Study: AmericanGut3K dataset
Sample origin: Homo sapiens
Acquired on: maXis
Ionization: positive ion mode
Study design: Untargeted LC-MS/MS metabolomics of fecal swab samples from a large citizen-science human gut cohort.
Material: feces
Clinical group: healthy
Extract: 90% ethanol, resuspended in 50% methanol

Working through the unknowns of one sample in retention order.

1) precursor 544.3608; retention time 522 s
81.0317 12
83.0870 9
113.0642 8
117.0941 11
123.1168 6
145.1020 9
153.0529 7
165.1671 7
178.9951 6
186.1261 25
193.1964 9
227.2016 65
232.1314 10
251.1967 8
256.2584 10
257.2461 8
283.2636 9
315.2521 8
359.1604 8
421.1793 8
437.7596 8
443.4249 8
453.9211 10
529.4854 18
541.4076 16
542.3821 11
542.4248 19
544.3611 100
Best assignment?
Low-mass fragments fit 145.1020 C11H13+, 123.1168 C9H15+. No formula scored well. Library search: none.

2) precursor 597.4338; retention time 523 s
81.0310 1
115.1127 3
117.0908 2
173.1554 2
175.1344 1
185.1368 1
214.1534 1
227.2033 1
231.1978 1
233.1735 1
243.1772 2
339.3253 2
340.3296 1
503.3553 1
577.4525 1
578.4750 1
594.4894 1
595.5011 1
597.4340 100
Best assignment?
Tentative composition C32H62NaO8+. Another ion of the same compound would help confirm this.

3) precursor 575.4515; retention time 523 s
86.0615 9
99.0809 7 C6H11O+
117.0902 9
118.0930 4
127.1092 4
144.1044 8
171.1397 40
175.1308 13
199.1709 99 C12H23O2+
200.1784 12
202.1463 6
227.2016 100 C14H27O2+
228.2065 7
233.1774 4
255.2306 31
256.2348 6
256.2576 4
305.0976 5
311.2978 5
312.3028 5
339.3297 17
340.3226 4
428.0135 4
572.0089 6
572.4135 6
573.0558 4
Annotation?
Composition C32H63O8+; not identified further. A better scan would help confirm this. Confidence 0.92.
Possible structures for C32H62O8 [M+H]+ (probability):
  CCCCCCCCCCCC(=O)OCCOCCOCCOCCOCCOC(=O)CCCCCCCCC: 10%
  something else: 90%

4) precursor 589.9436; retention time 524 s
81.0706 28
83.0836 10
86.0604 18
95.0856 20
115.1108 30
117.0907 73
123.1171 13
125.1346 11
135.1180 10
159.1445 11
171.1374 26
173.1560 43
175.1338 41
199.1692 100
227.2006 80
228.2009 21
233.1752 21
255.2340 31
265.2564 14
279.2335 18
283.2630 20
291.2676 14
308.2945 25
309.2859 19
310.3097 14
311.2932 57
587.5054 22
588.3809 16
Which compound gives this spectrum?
Low-mass fragments fit 135.1180 C10H15+, 123.1171 C9H15+, 95.0856 C7H11+, 86.0604 C4H8NO+, 81.0706 C6H9+. No formula scored well. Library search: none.

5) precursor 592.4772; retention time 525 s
87.0437 14 C4H7O2+
97.1013 27 C7H13+
111.1163 13 C8H15+
115.1119 37 C7H15O+
117.0915 61 C6H13O2+
121.1013 18 C9H13+
123.1172 13 C9H15+
149.1293 12
165.1298 14
171.1375 48
173.1534 21 C10H21O2+
175.1341 69 C9H19O3+
199.1698 70 C12H23O2+
227.2014 100 C14H27O2+
228.2068 26
233.1795 18
247.2442 16
255.2313 52 C16H31O2+
263.2393 13
265.2512 23
273.2589 13 C20H33+
283.2606 37
291.2701 15 C20H35O+
309.2796 13 C20H37O2+
310.2954 19
311.2955 82 C20H39O2+
312.2997 16
592.4789 62 precursor
Identity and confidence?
Tentative composition C32H66NO8+. A better scan would help confirm this. Confidence 0.76.

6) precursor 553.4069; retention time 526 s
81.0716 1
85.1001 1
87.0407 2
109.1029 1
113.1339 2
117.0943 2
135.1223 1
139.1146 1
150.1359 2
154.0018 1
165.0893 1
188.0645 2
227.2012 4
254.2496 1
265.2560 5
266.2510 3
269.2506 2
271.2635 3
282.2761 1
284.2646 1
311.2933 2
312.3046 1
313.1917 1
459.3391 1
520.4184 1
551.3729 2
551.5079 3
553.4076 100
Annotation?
Tentative composition C30H58NaO7+. Another ion of the same compound would help confirm this.

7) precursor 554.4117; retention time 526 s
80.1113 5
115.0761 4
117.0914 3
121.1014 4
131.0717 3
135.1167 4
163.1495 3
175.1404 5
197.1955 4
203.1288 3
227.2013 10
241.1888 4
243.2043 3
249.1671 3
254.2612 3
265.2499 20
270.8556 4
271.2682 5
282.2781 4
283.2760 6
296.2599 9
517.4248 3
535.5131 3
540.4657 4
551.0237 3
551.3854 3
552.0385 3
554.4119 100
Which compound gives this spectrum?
Low-mass fragments fit 135.1167 C10H15+, 121.1014 C9H13+, 117.0914 C6H13O2+, 115.0761 C6H11O2+. No formula scored well. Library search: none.

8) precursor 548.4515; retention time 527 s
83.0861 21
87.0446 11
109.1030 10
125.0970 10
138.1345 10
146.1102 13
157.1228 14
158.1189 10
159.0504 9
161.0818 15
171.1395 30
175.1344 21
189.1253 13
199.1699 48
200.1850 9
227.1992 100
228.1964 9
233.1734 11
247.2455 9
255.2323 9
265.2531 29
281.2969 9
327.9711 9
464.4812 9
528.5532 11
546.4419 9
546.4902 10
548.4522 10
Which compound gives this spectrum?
Tentative composition C30H62NO7+. A better scan would help confirm this.

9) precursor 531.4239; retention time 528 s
87.0468 5
97.0655 4 C6H9O+
99.1176 4 C7H15+
102.0999 6
117.0909 34 C6H13O2+
146.1145 7
147.1195 5
171.1393 28 C10H19O2+
172.1398 8
175.1325 34 C9H19O3+
180.0691 8
199.1698 100 C12H23O2+
200.1703 25
227.1381 4
227.2011 78 C14H27O2+
228.2068 16
233.1777 24
239.1472 4
255.1843 5
255.2359 36
256.2385 9
282.2794 5
311.2957 16 C20H39O2+
349.2519 8
350.2731 5
353.2697 4
384.0251 7
428.2448 4
What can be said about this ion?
Composition C30H59O7+; not identified further. A better scan would help confirm this. Confidence 0.94.

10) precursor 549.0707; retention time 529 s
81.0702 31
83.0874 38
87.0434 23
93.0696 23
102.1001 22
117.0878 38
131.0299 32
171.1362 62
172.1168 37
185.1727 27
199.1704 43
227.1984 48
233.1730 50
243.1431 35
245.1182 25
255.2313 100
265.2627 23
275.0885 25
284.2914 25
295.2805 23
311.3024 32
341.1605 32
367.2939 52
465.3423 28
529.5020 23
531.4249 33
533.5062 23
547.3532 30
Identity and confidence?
Low-mass fragments fit 93.0696 C7H9+, 81.0702 C6H9+. No formula scored well. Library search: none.

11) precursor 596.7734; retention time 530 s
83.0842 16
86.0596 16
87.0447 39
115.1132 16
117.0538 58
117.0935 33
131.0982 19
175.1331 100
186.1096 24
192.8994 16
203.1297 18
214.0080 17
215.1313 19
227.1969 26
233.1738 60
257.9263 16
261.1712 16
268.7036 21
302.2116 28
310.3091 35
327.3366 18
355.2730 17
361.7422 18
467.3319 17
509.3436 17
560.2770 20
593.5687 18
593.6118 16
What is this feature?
Low-mass fragments fit 87.0447 C4H7O2+, 86.0596 C4H8NO+. No formula scored well. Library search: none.

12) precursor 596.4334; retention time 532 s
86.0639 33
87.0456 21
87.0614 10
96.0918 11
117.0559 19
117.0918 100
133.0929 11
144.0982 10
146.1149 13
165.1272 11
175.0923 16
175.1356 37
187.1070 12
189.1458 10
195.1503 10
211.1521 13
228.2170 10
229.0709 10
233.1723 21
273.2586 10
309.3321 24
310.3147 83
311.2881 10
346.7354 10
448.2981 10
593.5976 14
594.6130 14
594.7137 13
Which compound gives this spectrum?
Low-mass fragments fit 117.0918 C6H13O2+. No formula scored well. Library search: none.

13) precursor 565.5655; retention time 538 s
81.0340 4 C5H5O+
83.0856 4 C6H11+
117.0908 5 C6H13O2+
157.1228 3 C9H17O2+
165.1285 3 C11H17O+
263.2393 12
265.2518 5
281.2925 15
282.2793 79 C18H36NO+
283.2799 16
299.3059 15 C18H39N2O+
300.3127 5
309.2765 9
309.3296 13
310.3113 58 C20H40NO+
311.3176 16
327.3361 21
565.5664 100 precursor
What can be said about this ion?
[M+H]+ of C36H72N2O2; probably N-[2-(hexadecanoylamino)ethyl]octadecanamide, CCCCCCCCCCCCCCCCCC(=O)NCCNC(=O)CCCCCCCCCCCCCCC or a near isomer. Class: Fatty Acyls. A better scan would help confirm this. Confidence 0.74.
Possible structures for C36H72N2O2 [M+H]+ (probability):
  N-[2-(hexadecanoylamino)ethyl]octadecanamide, CCCCCCCCCCCCCCCCCC(=O)NCCNC(=O)CCCCCCCCCCCCCCC: 74%
  something else: 26%

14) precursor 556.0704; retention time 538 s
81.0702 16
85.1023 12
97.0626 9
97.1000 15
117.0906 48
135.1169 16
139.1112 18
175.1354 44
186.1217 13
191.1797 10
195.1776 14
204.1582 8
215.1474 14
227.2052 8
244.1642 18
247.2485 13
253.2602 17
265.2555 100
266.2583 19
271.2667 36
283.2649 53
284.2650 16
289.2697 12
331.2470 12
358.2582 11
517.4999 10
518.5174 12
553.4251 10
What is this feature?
Low-mass fragments fit 135.1169 C10H15+, 85.1023 C6H13+, 81.0702 C6H9+. No formula scored well. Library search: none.

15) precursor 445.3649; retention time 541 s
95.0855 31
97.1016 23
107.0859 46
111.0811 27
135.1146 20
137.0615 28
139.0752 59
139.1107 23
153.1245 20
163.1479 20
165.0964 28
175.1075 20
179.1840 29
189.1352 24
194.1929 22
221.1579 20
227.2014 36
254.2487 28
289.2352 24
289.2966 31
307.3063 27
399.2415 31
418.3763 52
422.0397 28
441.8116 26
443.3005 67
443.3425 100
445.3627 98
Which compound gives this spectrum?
Low-mass fragments fit 163.1479 C12H19+, 111.0811 C7H11O+, 107.0859 C8H11+, 97.1016 C7H13+, 95.0855 C7H11+. No formula scored well. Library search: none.

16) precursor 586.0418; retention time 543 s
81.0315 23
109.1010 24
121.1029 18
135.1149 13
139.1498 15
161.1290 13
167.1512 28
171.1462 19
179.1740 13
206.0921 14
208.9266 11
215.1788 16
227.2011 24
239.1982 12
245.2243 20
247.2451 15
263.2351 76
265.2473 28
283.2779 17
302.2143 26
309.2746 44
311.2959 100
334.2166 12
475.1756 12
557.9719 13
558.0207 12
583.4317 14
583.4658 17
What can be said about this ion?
Low-mass fragments fit 161.1290 C7H17N2O2+, 109.1010 C8H13+. No formula scored well. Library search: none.

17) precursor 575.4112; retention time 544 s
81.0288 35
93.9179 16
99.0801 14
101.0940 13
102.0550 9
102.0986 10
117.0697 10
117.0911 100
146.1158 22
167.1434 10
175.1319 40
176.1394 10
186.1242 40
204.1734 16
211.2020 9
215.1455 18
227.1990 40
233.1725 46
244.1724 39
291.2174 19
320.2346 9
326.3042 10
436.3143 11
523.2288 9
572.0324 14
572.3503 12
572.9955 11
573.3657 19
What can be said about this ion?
Low-mass fragments fit 117.0697 C9H9+, 102.0550 C4H8NO2+. No formula scored well. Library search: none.

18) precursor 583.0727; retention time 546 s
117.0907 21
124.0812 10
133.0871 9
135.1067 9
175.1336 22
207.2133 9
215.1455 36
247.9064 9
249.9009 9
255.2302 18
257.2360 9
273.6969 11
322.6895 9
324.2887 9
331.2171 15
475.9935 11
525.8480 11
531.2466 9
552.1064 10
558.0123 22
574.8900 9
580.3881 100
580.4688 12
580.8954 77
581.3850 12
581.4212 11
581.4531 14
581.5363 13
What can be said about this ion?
No formula scored well. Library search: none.

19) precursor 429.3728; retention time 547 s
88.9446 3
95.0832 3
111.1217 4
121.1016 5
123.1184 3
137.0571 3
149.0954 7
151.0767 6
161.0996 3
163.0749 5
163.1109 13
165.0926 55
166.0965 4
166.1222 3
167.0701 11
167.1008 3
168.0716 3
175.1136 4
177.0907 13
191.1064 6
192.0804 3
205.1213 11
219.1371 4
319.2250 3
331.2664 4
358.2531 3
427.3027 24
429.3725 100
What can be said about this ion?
Composition C29H49O2+; not identified further.
